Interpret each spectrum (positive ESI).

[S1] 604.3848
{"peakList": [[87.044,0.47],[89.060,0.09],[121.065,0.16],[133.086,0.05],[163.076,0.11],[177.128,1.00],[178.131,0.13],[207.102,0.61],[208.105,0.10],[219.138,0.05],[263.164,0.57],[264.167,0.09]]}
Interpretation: Likely Cc1cc(CCC(=O)OCCOCCOCCOC(=O)CCc2cc(C)c(O)c(C(C)(C)C)c2)cc(C(C)(C)C)c1O (C34H50O8, [M+NH4]+). Class: Benzene and substituted derivatives. It comes off at 212 s.
Fragment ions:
- 87.044: C4H7O2+
- 121.065: C8H9O+
- 163.076: C10H11O2+
- 177.128: C12H17O+ (*Cc1cc(C)c(O)c(C(C)(C)C)c1)
- 207.102: C12H15O3+
- 219.138: C14H19O2+ (*C(=O)CCc1cc(C)c(O)c(C(C)(C)C)c1)
- 263.164: C16H23O3+ (*CCOC(=O)CCc1cc(C)c(O)c(C(C)(C)C)c1)
Ranked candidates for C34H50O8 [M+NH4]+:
- Cc1cc(CCC(=O)OCCOCCOCCOC(=O)CCc2cc(C)c(O)c(C(C)(C)C)c2)cc(C(C)(C)C)c1O, p=0.85
- other, p=0.15

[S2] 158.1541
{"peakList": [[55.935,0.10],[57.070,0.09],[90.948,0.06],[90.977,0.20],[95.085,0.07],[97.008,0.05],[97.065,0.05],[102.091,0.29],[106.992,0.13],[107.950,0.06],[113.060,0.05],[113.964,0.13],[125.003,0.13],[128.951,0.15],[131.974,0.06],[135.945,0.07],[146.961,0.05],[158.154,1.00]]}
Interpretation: Composition C9H20NO+; not identified further. This scan alone may not settle the call. It comes off at 213 s.

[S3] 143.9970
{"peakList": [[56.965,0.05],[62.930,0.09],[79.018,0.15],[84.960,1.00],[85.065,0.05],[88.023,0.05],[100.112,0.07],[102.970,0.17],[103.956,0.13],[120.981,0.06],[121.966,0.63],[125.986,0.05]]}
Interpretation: Reads as inorganic or metal-containing ion. It comes off at 217 s.

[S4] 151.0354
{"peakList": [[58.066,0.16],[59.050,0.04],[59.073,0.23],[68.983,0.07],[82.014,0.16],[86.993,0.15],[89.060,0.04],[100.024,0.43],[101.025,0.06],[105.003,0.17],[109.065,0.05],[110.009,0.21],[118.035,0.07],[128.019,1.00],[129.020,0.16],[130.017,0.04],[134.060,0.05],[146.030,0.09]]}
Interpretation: Likely magnesium adduct ion: MgC5H7N2O2+. This scan alone may not settle the call. It comes off at 219 s.

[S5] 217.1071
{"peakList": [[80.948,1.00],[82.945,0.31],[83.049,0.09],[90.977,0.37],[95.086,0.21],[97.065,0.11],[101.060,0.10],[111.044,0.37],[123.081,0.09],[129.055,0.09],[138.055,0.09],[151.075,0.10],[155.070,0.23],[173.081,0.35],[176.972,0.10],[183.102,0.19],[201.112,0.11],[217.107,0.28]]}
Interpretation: Ion formula probably C10H17O5+. This spectrum alone may not be enough to confirm it. It comes off at 222 s.

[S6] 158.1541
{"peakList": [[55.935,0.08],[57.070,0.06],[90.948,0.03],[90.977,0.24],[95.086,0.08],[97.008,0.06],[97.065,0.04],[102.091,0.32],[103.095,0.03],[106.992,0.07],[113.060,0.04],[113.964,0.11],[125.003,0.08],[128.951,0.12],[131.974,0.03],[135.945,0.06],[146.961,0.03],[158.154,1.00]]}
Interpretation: C9H20NO+; most likely C9H19NO as [M+H]+. No structure assigned. It comes off at 224 s.

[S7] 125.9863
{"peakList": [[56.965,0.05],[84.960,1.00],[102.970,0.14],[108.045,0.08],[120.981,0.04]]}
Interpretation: Likely calcium adduct ion: CaC3H4NO2+. It comes off at 224 s.

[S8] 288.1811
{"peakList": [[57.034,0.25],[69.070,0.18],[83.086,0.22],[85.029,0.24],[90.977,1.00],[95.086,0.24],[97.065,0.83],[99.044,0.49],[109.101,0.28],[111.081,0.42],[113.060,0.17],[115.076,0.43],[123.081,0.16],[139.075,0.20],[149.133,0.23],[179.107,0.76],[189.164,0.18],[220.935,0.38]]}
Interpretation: Ion formula probably C14H26NO5+. It comes off at 226 s.
Fragment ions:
- 57.034: C3H5O+
- 69.070: C5H9+
- 83.086: C6H11+
- 85.029: C4H5O2+
- 95.086: C7H11+ (C7H15NO5 lost)
- 97.065: C6H9O+ (C8H17NO4 lost)
- 99.044: C5H7O2+ (C9H19NO3 lost)
- 109.101: C8H13+ (C6H13NO5 lost)
- 111.081: C7H11O+ (C7H15NO4 lost)
- 113.060: C6H9O2+ (C8H17NO3 lost)
- 115.076: C6H11O2+ (C8H15NO3 lost)
- 123.081: C8H11O+ (C6H15NO4 lost)
- 139.075: C8H11O2+ (C6H15NO3 lost)
- 149.133: C11H17+ (C3H9NO5 lost)
- 179.107: C11H15O2+ (C3H11NO3 lost)

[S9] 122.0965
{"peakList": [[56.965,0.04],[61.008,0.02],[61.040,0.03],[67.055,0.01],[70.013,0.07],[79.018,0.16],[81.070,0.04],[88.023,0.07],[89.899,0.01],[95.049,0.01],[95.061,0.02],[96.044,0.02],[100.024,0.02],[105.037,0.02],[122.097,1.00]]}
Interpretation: Ion formula probably C8H12N+. This ion alone may not settle the call. It comes off at 229 s.

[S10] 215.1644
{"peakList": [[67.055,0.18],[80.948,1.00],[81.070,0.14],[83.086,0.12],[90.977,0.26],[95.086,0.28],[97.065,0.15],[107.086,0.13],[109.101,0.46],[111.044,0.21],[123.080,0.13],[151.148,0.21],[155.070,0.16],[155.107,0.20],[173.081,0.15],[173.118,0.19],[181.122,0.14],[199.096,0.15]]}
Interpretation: Ion formula probably C12H23O3+. It comes off at 230 s.
Fragment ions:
- 67.055: C5H7+ (C7H16O3 lost)
- 81.070: C6H9+ (C6H14O3 lost)
- 83.086: C6H11+ (C6H12O3 lost)
- 95.086: C7H11+ (C5H12O3 lost)
- 97.065: C6H9O+ (C6H14O2 lost)
- 107.086: C8H11+ (C4H12O3 lost)
- 109.101: C8H13+ (C4H10O3 lost)
- 111.044: C6H7O2+ (C6H16O lost)
- 151.148: C11H19+ (CH2O2 + H2O lost)
- 155.107: C9H15O2+ (C3H8O lost)
- 173.118: C9H17O3+ (C3H6 lost)
- 181.122: C11H17O2+ (CH6O lost)

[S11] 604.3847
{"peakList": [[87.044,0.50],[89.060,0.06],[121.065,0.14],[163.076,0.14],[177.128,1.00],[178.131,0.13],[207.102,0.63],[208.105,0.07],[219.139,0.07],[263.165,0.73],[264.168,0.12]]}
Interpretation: Likely Cc1cc(CCC(=O)OCCOCCOCCOC(=O)CCc2cc(C)c(O)c(C(C)(C)C)c2)cc(C(C)(C)C)c1O (C34H50O8, [M+NH4]+). It comes off at 233 s.
Fragment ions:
- 87.044: C4H7O2+
- 121.065: C8H9O+
- 163.076: C10H11O2+
- 177.128: C12H17O+ (*Cc1cc(C)c(O)c(C(C)(C)C)c1)
- 207.102: C12H15O3+
- 219.139: C14H19O2+ (*C(=O)CCc1cc(C)c(O)c(C(C)(C)C)c1)
- 263.165: C16H23O3+ (*CCOC(=O)CCc1cc(C)c(O)c(C(C)(C)C)c1)
Ranked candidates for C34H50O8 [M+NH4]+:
- Cc1cc(CCC(=O)OCCOCCOCCOC(=O)CCc2cc(C)c(O)c(C(C)(C)C)c2)cc(C(C)(C)C)c1O, p=0.85
- other, p=0.15

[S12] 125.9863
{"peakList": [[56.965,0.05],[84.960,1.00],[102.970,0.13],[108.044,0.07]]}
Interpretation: Likely calcium adduct ion: CaC3H4NO2+. It comes off at 238 s.

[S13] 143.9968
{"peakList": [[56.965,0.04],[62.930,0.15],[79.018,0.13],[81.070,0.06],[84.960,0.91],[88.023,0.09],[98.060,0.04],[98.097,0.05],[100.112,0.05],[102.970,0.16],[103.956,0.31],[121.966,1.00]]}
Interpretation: Reads as inorganic or metal-containing ion. This scan alone may not settle the call. It comes off at 238 s.

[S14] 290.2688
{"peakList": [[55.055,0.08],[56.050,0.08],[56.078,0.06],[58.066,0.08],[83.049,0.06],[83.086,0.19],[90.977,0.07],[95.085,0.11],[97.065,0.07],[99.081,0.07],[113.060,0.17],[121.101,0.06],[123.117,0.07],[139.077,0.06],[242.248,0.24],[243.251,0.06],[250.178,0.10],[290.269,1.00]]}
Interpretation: Ion formula probably C16H36NO3+. This scan alone may not settle the call. It comes off at 239 s.
Fragment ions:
- 55.055: C4H7+
- 56.050: C3H6N+
- 58.066: C3H8N+
- 83.049: C5H7O+
- 83.086: C6H11+
- 95.085: C7H11+ (C9H25NO3 lost)
- 97.065: C6H9O+ (C10H27NO2 lost)
- 99.081: C6H11O+ (C10H25NO2 lost)
- 113.060: C6H9O2+ (C10H27NO lost)
- 121.101: C9H13+ (C7H23NO3 lost)
- 123.117: C9H15+ (C7H21NO3 lost)
- 242.248: C15H32NO+ (CH4O2 lost)
- 290.269: precursor

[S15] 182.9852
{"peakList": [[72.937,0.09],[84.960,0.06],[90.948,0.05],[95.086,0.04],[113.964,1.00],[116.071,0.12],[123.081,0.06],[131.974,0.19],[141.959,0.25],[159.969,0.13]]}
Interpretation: Reads as inorganic or metal-containing ion. It comes off at 240 s.

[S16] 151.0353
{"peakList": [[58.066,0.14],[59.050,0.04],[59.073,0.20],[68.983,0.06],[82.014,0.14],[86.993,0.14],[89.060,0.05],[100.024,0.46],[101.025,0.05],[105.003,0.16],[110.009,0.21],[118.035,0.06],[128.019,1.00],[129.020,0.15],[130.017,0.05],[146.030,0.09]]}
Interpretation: Likely magnesium adduct ion: MgC5H7N2O2+. This scan alone may not settle the call. It comes off at 240 s.

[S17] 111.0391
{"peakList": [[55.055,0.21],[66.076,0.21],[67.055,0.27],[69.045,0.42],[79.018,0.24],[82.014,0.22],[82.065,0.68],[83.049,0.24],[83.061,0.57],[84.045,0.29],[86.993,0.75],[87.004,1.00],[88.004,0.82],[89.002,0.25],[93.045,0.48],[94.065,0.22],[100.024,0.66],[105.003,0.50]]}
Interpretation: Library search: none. No formula scored well. It comes off at 243 s.

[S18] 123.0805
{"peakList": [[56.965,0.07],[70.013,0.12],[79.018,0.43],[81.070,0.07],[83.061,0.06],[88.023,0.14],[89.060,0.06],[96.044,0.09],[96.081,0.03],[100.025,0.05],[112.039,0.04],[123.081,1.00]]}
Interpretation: C8H11O+; most likely C8H10O as [M+H]+. No structure assigned. It comes off at 244 s.

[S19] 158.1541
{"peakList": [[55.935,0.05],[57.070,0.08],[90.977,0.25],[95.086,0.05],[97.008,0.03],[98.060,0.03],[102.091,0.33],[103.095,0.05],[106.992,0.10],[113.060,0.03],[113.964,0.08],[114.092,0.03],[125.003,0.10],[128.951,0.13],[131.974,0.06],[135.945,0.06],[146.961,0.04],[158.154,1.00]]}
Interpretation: C9H20NO+; most likely C9H19NO as [M+H]+. No structure assigned. It comes off at 245 s.

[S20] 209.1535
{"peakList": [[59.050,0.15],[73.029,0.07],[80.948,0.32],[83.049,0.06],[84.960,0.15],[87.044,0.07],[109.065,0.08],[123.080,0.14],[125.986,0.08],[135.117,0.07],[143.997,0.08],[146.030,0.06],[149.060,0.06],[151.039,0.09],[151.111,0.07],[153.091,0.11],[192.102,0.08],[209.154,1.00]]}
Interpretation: Ion formula probably C13H21O2+. It comes off at 246 s.
Fragment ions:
- 59.050: C3H7O+ (C10H14O lost)
- 73.029: C3H5O2+ (C10H16 lost)
- 83.049: C5H7O+ (C8H14O lost)
- 87.044: C4H7O2+ (C9H14 lost)
- 109.065: C7H9O+ (C6H12O lost)
- 123.080: C8H11O+ (C5H10O lost)
- 135.117: C10H15+ (C3H6O2 lost)
- 151.111: C10H15O+ (C3H6O lost)
- 153.091: C9H13O2+ (C4H8 lost)
- 209.154: precursor
Ranked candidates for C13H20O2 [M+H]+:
- CC(=O)C=CC12OC1(C)CCCC2(C)C, p=0.32
- Carvyl propionate, C=C(C)C1CC=C(C)C(OC(=O)CC)C1, p=0.06
- other, p=0.62

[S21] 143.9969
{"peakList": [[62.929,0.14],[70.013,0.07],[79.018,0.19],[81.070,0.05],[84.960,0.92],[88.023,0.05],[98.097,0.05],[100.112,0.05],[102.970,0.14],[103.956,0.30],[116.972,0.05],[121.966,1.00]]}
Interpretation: Reads as inorganic or metal-containing ion. This scan alone may not settle the call. It comes off at 249 s.

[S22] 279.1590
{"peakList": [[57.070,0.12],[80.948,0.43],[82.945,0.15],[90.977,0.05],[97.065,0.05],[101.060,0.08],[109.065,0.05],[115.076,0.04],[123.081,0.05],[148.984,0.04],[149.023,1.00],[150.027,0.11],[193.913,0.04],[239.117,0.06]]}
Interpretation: C16H23O4+; most likely C16H22O4 as [M+H]+. No structure assigned. Class: Benzene and substituted derivatives. It comes off at 249 s.
Fragment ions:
- 57.070: C4H9+
- 97.065: C6H9O+ (C10H14O3 lost)
- 101.060: C5H9O2+ (C11H14O2 lost)
- 109.065: C7H9O+ (C9H14O3 lost)
- 115.076: C6H11O2+ (C10H12O2 lost)
- 123.081: C8H11O+ (C8H12O3 lost)
- 149.023: C8H5O3+ (C8H18O lost)
Ranked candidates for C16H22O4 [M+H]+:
- Dibutyl phthalate, CCCCOC(=O)c1ccccc1C(=O)OCCCC, p=0.28
- O=C1CCC2(CC1)OOC1(O2)C2CC3CC(C2)CC1C3, p=0.07
- Diisobutyl phthalate, CC(C)COC(=O)c1ccccc1C(=O)OCC(C)C, p=0.06
- other, p=0.59

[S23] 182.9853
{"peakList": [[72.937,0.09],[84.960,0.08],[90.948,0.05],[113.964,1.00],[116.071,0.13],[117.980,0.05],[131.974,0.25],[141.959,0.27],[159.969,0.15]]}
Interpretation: Reads as inorganic or metal-containing ion. It comes off at 250 s.

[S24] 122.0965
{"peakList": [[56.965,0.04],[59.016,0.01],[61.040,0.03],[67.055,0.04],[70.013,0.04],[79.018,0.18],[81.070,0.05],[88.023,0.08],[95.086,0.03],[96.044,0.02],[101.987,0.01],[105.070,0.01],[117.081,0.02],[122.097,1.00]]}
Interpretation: Ion formula probably C8H12N+. This ion alone may not settle the call. It comes off at 252 s.

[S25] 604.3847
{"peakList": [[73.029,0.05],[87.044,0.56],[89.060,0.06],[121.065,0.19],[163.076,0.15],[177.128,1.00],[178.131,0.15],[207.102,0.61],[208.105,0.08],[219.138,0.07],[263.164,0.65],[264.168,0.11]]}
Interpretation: Likely Cc1cc(CCC(=O)OCCOCCOCCOC(=O)CCc2cc(C)c(O)c(C(C)(C)C)c2)cc(C(C)(C)C)c1O (C34H50O8, [M+NH4]+). Class: Benzene and substituted derivatives. It comes off at 254 s.
Fragment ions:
- 73.029: C3H5O2+
- 87.044: C4H7O2+
- 121.065: C8H9O+
- 163.076: C10H11O2+
- 177.128: C12H17O+ (*Cc1cc(C)c(O)c(C(C)(C)C)c1)
- 207.102: C12H15O3+
- 219.138: C14H19O2+ (*C(=O)CCc1cc(C)c(O)c(C(C)(C)C)c1)
- 263.164: C16H23O3+ (*CCOC(=O)CCc1cc(C)c(O)c(C(C)(C)C)c1)
Ranked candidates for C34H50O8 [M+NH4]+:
- Cc1cc(CCC(=O)OCCOCCOCCOC(=O)CCc2cc(C)c(O)c(C(C)(C)C)c2)cc(C(C)(C)C)c1O, p=0.85
- other, p=0.15

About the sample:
Acquired on: Q Exactive
This injection: method: no injection blank; run type: blank
